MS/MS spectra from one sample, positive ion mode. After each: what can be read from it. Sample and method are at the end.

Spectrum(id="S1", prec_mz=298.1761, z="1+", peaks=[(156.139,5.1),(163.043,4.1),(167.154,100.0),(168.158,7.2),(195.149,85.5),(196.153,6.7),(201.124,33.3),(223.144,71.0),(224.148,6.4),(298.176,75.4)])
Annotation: Ion formula probably C14H24N3O4+. Estimated probability 0.52. Elutes at 87 s.
Peaks:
  298.176: C14H24N3O4+ precursor
  223.144: C12H19N2O2+ (C2H5NO2 lost)
  201.124: C9H17N2O3+ (C5H7NO lost)
  195.149: C11H19N2O+
  167.154: C10H19N2+
  156.139: C9H18NO+

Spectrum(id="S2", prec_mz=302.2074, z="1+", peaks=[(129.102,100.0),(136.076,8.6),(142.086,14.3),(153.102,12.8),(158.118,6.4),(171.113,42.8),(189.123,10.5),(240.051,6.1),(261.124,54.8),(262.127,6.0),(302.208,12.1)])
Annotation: Ion C14H28N3O4+, likely [M+H]+ of C14H27N3O4; structure open. Class: Carboxylic acids and derivatives. Estimated probability 0.94. Elutes at 87 s.
Candidates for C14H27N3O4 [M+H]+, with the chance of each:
  CC(=O)NC(CCCCN)C(=O)NC(CC(C)C)C(=O)O (in silico): 8%
  CCC(C)C(NC(=O)C(CCCCN)NC(C)=O)C(=O)O (in silico): 3%
  something else: 89%
Peaks:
  302.208: C14H28N3O4+ precursor
  189.123: C8H17N2O3+
  171.113: C8H15N2O2+
  158.118: C8H16NO2+
  153.102: C8H13N2O+
  142.086: C7H12NO2+
  136.076: C8H10NO+

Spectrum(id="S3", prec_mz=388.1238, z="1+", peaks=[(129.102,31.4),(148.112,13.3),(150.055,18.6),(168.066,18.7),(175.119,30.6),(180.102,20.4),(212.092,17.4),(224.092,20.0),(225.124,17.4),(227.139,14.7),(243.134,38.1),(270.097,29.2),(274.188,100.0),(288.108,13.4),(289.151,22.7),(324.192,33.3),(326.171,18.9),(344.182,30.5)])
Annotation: Ion formula probably C16H22NO10+. This scan alone may not settle the call. Some main peaks are unassigned, so the spectrum may be mixed. Elutes at 89 s.

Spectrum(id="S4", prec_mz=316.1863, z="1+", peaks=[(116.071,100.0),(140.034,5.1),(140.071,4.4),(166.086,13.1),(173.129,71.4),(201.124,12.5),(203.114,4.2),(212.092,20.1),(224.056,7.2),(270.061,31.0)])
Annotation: Tentatively Leu-Ser-Pro, CC(C)CC(N)C(=O)NC(CO)C(=O)N1CCCC1C(=O)O or a related isomer (C14H25N3O5, [M+H]+). Class: Carboxylic acids and derivatives. Estimated probability 0.51. Elutes at 90 s.
Peaks:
  212.092: C10H14NO4+
  201.124: C9H17N2O3+
  173.129: C8H17N2O2+
  166.086: C9H12NO2+
  140.071: C7H10NO2+
  140.034: C6H6NO3+
  116.071: C5H10NO2+

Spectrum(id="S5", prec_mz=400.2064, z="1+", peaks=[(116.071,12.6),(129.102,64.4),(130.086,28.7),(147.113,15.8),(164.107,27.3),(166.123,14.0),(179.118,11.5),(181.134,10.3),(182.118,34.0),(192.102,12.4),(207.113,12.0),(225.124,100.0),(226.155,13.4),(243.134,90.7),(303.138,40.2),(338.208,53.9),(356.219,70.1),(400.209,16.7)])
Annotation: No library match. Formula: undetermined. By mass alone: 166.123 C10H16NO+, 164.107 C10H14NO+, 147.113 C6H15N2O2+, 130.086 C6H12NO2+, 116.071 C5H10NO2+. Elutes at 90 s.

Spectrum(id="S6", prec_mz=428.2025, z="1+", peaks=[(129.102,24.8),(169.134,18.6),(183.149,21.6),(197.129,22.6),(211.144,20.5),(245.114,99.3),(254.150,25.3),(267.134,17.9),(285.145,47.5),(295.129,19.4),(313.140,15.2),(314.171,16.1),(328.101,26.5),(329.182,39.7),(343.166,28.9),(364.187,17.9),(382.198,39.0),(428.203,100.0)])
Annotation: Ion formula probably C19H30N3O8+. Estimated probability 0.82. Elutes at 91 s.
Peaks:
  428.203: C19H30N3O8+ precursor
  382.198: C18H28N3O6+ (CH2O2 lost)
  364.187: C18H26N3O5+ (CH2O2 + H2O lost)
  329.182: C16H27NO6+•
  314.171: C14H24N3O5+
  313.140: C14H21N2O6+
  295.129: C14H19N2O5+
  285.145: C13H21N2O5+
  267.134: C13H19N2O4+
  254.150: C12H20N3O3+
  245.114: C10H17N2O5+
  211.144: C11H19N2O2+
  197.129: C10H17N2O2+
  183.149: C10H19N2O+
  169.134: C9H17N2O+

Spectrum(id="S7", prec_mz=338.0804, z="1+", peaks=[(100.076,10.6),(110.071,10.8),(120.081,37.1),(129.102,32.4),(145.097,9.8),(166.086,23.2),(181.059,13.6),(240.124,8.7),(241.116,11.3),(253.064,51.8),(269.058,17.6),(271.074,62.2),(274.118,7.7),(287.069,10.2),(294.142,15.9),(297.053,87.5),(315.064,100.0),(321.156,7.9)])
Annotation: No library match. Formula: undetermined. By mass alone: 110.071 C5H8N3+, 100.076 C5H10NO+. Elutes at 93 s.

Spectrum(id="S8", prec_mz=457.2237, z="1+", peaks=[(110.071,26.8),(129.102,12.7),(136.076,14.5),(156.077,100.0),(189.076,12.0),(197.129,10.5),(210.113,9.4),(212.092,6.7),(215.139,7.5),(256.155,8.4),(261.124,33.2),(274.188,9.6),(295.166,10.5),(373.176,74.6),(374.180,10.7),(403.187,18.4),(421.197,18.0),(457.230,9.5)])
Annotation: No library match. Formula: undetermined. By mass alone: 156.077 C6H10N3O2+, 136.076 C8H10NO+, 110.071 C5H8N3+. Often a marker: 110.071 (histidine immonium); isomers are possible. Elutes at 94 s.

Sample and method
Source: Pseudomonas sp. GM60
MS platform: Q Exactive
Run details: strain: Pseudomonas sp. GM60; extract: methanol-water (1:1); medium: R2A; material: culture supernatant; method: C18 reverse phase, positive mode, Q Exactive
Project: Populus trees 153 microbial isolates
